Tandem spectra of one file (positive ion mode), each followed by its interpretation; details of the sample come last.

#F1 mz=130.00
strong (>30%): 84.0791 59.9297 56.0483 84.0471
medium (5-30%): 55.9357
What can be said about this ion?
Likely inorganic or metal-containing ion. A better scan would help confirm this. It comes off at 5.6 min.

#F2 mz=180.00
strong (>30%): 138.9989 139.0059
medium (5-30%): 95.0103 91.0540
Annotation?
Likely inorganic or metal-containing ion. A better scan would help confirm this. It comes off at 5.6 min.

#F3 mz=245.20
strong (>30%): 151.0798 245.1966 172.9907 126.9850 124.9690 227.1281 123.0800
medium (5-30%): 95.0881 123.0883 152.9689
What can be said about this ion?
Likely inorganic or metal-containing ion. A better scan would help confirm this. It comes off at 5.6 min.

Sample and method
Source: Mus musculus
Mass spectrometer: ABI Sciex 5600 TripleTOF
Treatment: none (chow diet)
Material: serum
Genotype: Ahr heterozygous (Ahr+/-)
Sample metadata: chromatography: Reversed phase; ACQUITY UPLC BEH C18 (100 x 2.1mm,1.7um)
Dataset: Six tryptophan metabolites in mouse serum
